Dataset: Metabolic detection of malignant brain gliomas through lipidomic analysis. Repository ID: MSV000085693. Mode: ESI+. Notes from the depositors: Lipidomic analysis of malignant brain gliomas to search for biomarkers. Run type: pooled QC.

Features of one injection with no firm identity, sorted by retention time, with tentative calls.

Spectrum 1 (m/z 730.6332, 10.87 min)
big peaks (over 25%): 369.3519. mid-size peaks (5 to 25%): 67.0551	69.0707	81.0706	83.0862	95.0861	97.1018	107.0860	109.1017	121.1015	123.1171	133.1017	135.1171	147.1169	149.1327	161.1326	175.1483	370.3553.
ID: C46H84NO5+; most likely C46H80O5 as [M+NH4]+. No structure assigned. This scan alone may not settle the call. (p = 0.75).
Peak assignments: 67.0551 C5H7+; 69.0707 C5H9+; 81.0706 C6H9+; 83.0862 C6H11+; 95.0861 C7H11+; 97.1018 C7H13+; 107.0860 C8H11+; 109.1017 C8H13+; 121.1015 C9H13+; 123.1171 C9H15+; 133.1017 C10H13+; 135.1171 C10H15+; 147.1169 C11H15+; 149.1327 C11H17+; 161.1326 C12H17+; 175.1483 C13H19+; 369.3519 C27H45+

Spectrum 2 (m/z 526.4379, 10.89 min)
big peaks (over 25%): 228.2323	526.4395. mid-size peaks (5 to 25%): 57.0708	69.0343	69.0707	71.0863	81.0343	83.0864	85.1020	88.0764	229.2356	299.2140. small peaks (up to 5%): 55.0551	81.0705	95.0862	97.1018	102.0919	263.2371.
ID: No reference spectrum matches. Candidate ion formulas, none certain: C33H56N3O2+ (96% of fragment height). By mass alone: 97.1018 C7H13+, 95.0862 C7H11+, 88.0764 C4H10NO+, 85.1020 C6H13+, 83.0864 C6H11+, 81.0705 C6H9+, 81.0343 C5H5O+, 71.0863 C5H11+, 69.0707 C5H9+, 69.0343 C4H5O+, 57.0708 C4H9+, 55.0551 C4H7+.

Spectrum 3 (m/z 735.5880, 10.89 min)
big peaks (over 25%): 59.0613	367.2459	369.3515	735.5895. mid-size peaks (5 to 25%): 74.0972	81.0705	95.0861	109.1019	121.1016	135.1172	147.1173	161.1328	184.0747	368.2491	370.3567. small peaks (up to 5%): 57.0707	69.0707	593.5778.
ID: C46H80NaO5+; most likely C46H80O5 as [M+Na]+. No structure assigned. This ion alone may not settle the call. (p = 0.82).
Peak assignments: 57.0707 C4H9+; 69.0707 C5H9+; 81.0705 C6H9+; 95.0861 C7H11+; 109.1019 C8H13+; 121.1016 C9H13+; 135.1172 C10H15+; 147.1173 C11H15+; 161.1328 C12H17+; 184.0747 C9H12O4+•; 735.5895 C46H80NaO5+ precursor

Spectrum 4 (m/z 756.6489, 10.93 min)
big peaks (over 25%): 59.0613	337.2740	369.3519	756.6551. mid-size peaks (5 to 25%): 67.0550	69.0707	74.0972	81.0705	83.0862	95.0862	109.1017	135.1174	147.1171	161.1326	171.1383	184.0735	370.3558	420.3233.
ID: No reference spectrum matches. No formula scored well. By mass alone: 161.1326 C12H17+, 147.1171 C11H15+, 135.1174 C10H15+, 109.1017 C8H13+, 95.0862 C7H11+, 83.0862 C6H11+, 81.0705 C6H9+, 74.0972 C4H12N+, 69.0707 C5H9+, 67.0550 C5H7+, 59.0613 C2H7N2+.

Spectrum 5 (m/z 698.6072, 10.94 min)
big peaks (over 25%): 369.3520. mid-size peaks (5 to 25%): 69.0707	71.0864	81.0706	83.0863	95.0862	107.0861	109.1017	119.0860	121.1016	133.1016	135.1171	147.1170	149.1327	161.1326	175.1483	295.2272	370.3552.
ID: C45H80NO4+; most likely C45H76O4 as [M+NH4]+. No structure assigned. (p = 0.80).
Peak assignments: 69.0707 C5H9+; 71.0864 C5H11+; 81.0706 C6H9+; 83.0863 C6H11+; 95.0862 C7H11+; 107.0861 C8H11+; 109.1017 C8H13+; 119.0860 C9H11+; 121.1016 C9H13+; 133.1016 C10H13+; 135.1171 C10H15+; 147.1170 C11H15+; 149.1327 C11H17+; 161.1326 C12H17+; 175.1483 C13H19+; 295.2272 C18H31O3+; 369.3520 C27H45+

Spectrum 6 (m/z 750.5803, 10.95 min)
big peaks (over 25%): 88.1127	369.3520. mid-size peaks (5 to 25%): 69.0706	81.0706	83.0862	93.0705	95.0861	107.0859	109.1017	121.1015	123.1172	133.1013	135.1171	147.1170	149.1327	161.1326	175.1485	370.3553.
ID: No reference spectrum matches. Candidate ion formulas, none certain: C51H76NO3+ (95% of fragment height). By mass alone: 161.1326 C12H17+, 149.1327 C11H17+, 147.1170 C11H15+, 135.1171 C10H15+, 133.1013 C10H13+, 123.1172 C9H15+, 121.1015 C9H13+, 109.1017 C8H13+, 107.0859 C8H11+, 95.0861 C7H11+, 93.0705 C7H9+, 88.1127 C5H14N+, 83.0862 C6H11+, 81.0706 C6H9+, 69.0706 C5H9+.

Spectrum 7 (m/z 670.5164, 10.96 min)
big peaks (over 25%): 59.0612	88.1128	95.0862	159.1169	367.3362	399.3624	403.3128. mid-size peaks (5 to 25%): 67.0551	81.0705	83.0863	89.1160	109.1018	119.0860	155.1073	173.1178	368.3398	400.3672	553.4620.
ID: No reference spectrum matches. No formula scored well. By mass alone: 159.1169 C12H15+, 119.0860 C9H11+, 109.1018 C8H13+, 95.0862 C7H11+, 88.1128 C5H14N+, 83.0863 C6H11+, 81.0705 C6H9+, 67.0551 C5H7+, 59.0612 C2H7N2+.

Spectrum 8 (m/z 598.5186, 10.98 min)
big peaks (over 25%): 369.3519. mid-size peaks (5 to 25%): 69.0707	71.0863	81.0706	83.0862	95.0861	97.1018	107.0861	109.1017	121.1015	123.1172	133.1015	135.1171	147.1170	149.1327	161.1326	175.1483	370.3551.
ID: Tentatively the lipid CE 12:2;O (C39H64O3, [M+NH4]+). (p = 0.53).
Peak assignments: 69.0707 C5H9+; 71.0863 C5H11+; 81.0706 C6H9+; 83.0862 C6H11+; 95.0861 C7H11+; 97.1018 C7H13+; 107.0861 C8H11+; 109.1017 C8H13+; 121.1015 C9H13+; 123.1172 C9H15+; 133.1015 C10H13+; 135.1171 C10H15+; 147.1170 C11H15+; 149.1327 C11H17+; 161.1326 C12H17+; 175.1483 C13H19+; 369.3519 C27H45+

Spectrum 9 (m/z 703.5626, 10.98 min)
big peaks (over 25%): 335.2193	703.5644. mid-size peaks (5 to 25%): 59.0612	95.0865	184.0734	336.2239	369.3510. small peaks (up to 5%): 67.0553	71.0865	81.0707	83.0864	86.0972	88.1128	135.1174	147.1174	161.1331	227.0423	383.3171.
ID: C45H76NaO4+; most likely C45H76O4 as [M+Na]+. No structure assigned. Likely class: Steroids and steroid derivatives. This scan alone may not settle the call. (p = 0.75).
Peak assignments: 81.0707 C6H9+; 95.0865 C7H11+; 184.0734 C9H12O4+•; 335.2193 C18H32NaO4+; 703.5644 C45H76NaO4+ precursor

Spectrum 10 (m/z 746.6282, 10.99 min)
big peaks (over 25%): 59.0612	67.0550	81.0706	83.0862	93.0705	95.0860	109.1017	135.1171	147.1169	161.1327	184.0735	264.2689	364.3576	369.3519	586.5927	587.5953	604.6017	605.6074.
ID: Tentative composition C42H86N2O6P+. What was isolated is the M+1 isotope of that ion. (p = 0.62)

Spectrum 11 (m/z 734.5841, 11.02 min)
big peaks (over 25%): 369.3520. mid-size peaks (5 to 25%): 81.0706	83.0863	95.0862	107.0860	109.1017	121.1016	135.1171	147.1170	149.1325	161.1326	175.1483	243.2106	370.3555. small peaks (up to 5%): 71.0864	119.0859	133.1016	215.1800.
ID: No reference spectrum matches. No formula scored well. By mass alone: 161.1326 C12H17+, 149.1325 C11H17+, 147.1170 C11H15+, 135.1171 C10H15+, 121.1016 C9H13+, 109.1017 C8H13+, 107.0860 C8H11+, 95.0862 C7H11+, 83.0863 C6H11+, 81.0706 C6H9+.

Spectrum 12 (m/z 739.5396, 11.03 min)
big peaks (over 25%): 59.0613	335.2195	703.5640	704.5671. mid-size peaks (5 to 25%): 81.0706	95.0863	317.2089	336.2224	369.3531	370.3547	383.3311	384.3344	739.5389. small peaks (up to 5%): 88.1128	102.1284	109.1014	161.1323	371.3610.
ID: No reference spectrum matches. No formula scored well. Losses from the precursor: HCl to 703.5640. By mass alone: 95.0863 C7H11+, 81.0706 C6H9+, 59.0613 C2H7N2+.

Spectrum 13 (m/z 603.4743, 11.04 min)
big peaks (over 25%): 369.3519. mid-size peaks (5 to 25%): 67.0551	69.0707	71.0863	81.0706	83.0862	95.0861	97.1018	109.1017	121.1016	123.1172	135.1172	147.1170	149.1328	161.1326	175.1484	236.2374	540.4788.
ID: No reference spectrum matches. Candidate ion formulas, none certain: C36H63N2O5+ (100% of fragment height). By mass alone: 161.1326 C12H17+, 149.1328 C11H17+, 147.1170 C11H15+, 135.1172 C10H15+, 123.1172 C9H15+, 121.1016 C9H13+, 109.1017 C8H13+, 97.1018 C7H13+, 95.0861 C7H11+, 83.0862 C6H11+, 81.0706 C6H9+, 71.0863 C5H11+, 69.0707 C5H9+, 67.0551 C5H7+.

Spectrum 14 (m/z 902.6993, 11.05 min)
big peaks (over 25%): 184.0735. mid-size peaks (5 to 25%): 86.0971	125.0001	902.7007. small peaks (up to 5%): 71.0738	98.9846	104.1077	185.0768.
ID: C54H97NO7P+; most likely C54H96NO7P as [M+H]+. No structure assigned. (p = 0.85).
Peak assignments: 86.0971 C5H12N+; 125.0001 C2H6O4P+; 184.0735 C5H15NO4P+; 902.7007 C54H97NO7P+ precursor

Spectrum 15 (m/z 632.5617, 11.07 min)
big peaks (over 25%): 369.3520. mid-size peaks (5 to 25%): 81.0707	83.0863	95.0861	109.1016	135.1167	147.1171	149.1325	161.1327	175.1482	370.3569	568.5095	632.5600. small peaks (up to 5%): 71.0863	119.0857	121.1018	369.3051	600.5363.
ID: Tentative composition C40H74NO4+. (p = 0.74).
Peak assignments: 81.0707 C6H9+; 83.0863 C6H11+; 95.0861 C7H11+; 109.1016 C8H13+; 121.1018 C9H13+; 135.1167 C10H15+; 147.1171 C11H15+; 149.1325 C11H17+; 161.1327 C12H17+; 175.1482 C13H19+; 369.3520 C27H45+; 568.5095 C38H66NO2+ (C2H8O2 lost); 632.5600 C40H74NO4+ precursor

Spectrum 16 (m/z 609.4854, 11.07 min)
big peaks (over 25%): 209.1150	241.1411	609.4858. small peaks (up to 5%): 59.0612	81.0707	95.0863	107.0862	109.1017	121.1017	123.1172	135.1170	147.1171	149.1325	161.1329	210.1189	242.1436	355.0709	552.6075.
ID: C38H66NaO4+; most likely C38H66O4 as [M+Na]+. No structure assigned. (p = 0.82).
Peak assignments: 95.0863 C7H11+; 109.1017 C8H13+; 147.1171 C11H15+; 161.1329 C12H17+; 209.1150 C10H18NaO3+; 241.1411 C11H22NaO4+; 609.4858 C38H66NaO4+ precursor

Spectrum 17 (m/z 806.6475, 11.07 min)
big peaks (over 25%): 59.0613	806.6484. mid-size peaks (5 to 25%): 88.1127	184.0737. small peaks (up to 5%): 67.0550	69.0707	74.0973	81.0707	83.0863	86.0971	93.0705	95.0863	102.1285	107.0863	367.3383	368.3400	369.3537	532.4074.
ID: Tentative composition C46H89NNaO8+. This ion alone may not settle the call.

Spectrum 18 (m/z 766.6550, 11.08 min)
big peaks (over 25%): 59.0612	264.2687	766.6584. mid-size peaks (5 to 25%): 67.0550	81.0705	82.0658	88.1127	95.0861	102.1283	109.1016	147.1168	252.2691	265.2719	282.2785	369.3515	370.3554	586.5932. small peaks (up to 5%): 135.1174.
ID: Tentatively the lipid HexCer 40:1;O2 (C46H89NO8, [M+H-H2O]+). (p = 0.53).
Peak assignments: 67.0550 C5H7+; 81.0705 C6H9+; 82.0658 C5H8N+; 88.1127 C5H14N+; 95.0861 C7H11+; 102.1283 C6H16N+; 109.1016 C8H13+; 135.1174 C10H15+; 147.1168 C11H15+; 252.2691 C17H34N+; 264.2687 C18H34N+; 369.3515 C27H45+; 586.5932 C40H76NO+; 766.6584 C46H88NO7+ precursor

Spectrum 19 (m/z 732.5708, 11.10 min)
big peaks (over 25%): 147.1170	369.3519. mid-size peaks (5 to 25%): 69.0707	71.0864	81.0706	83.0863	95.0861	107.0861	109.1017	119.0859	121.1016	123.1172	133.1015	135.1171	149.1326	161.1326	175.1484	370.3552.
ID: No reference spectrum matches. No formula scored well. By mass alone: 161.1326 C12H17+, 149.1326 C11H17+, 147.1170 C11H15+, 135.1171 C10H15+, 133.1015 C10H13+, 123.1172 C9H15+, 121.1016 C9H13+, 119.0859 C9H11+, 109.1017 C8H13+, 107.0861 C8H11+, 95.0861 C7H11+, 83.0863 C6H11+, 81.0706 C6H9+, 71.0864 C5H11+, 69.0707 C5H9+.

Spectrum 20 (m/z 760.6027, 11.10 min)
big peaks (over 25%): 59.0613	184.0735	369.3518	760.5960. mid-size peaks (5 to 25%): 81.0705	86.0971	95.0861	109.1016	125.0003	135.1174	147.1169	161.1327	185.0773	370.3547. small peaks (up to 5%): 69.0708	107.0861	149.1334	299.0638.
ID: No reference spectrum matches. No formula scored well. By mass alone: 161.1327 C12H17+, 147.1169 C11H15+, 135.1174 C10H15+, 109.1016 C8H13+, 95.0861 C7H11+, 86.0971 C5H12N+, 81.0705 C6H9+, 59.0613 C2H7N2+.

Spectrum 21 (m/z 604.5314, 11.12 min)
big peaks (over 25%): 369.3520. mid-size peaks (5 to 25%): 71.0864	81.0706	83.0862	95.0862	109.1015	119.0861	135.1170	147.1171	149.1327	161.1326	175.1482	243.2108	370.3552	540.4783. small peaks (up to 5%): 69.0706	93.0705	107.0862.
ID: C38H70NO4+; most likely C38H66O4 as [M+NH4]+. No structure assigned. (p = 0.86).
Peak assignments: 69.0706 C5H9+; 71.0864 C5H11+; 81.0706 C6H9+; 83.0862 C6H11+; 93.0705 C7H9+; 95.0862 C7H11+; 107.0862 C8H11+; 109.1015 C8H13+; 119.0861 C9H11+; 135.1170 C10H15+; 147.1171 C11H15+; 149.1327 C11H17+; 161.1326 C12H17+; 175.1482 C13H19+; 243.2108 C18H27+; 369.3520 C27H45+; 540.4783 C36H62NO2+ (C2H8O2 lost)

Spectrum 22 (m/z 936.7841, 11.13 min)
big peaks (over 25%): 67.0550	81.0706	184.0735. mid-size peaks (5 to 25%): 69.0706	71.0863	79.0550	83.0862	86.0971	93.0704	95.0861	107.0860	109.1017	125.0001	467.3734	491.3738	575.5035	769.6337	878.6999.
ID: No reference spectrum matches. No formula scored well. By mass alone: 109.1017 C8H13+, 107.0860 C8H11+, 95.0861 C7H11+, 93.0704 C7H9+, 86.0971 C5H12N+, 83.0862 C6H11+, 81.0706 C6H9+, 79.0550 C6H7+, 71.0863 C5H11+, 69.0706 C5H9+, 67.0550 C5H7+.

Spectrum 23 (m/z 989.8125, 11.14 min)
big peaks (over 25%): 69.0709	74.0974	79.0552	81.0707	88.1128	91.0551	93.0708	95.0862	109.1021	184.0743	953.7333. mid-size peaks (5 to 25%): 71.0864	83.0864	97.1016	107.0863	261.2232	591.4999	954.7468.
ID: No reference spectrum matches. No formula scored well. By mass alone: 109.1021 C8H13+, 107.0863 C8H11+, 97.1016 C7H13+, 95.0862 C7H11+, 93.0708 C7H9+, 91.0551 C7H7+, 88.1128 C5H14N+, 83.0864 C6H11+, 81.0707 C6H9+, 79.0552 C6H7+, 74.0974 C4H12N+, 71.0864 C5H11+, 69.0709 C5H9+.

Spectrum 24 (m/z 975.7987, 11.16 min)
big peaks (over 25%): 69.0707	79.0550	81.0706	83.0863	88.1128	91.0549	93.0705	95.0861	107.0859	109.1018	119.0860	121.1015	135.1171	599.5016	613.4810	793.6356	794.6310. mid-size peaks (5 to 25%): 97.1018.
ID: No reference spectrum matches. No formula scored well. By mass alone: 135.1171 C10H15+, 121.1015 C9H13+, 119.0860 C9H11+, 109.1018 C8H13+, 107.0859 C8H11+, 97.1018 C7H13+, 95.0861 C7H11+, 93.0705 C7H9+, 91.0549 C7H7+, 88.1128 C5H14N+, 83.0863 C6H11+, 81.0706 C6H9+, 79.0550 C6H7+, 69.0707 C5H9+.

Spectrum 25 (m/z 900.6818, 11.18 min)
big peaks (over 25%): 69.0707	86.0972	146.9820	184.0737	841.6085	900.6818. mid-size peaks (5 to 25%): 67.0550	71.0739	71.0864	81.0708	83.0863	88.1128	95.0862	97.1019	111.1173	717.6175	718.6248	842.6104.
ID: The ion is C54H95NO7P+. This scan alone may not settle the call. (p = 0.92).
Peak assignments: 67.0550 C5H7+; 69.0707 C5H9+; 71.0864 C5H11+; 81.0708 C6H9+; 83.0863 C6H11+; 86.0972 C5H12N+; 88.1128 C5H14N+; 95.0862 C7H11+; 97.1019 C7H13+; 111.1173 C8H15+; 184.0737 C5H15NO4P+; 900.6818 C54H95NO7P+ precursor
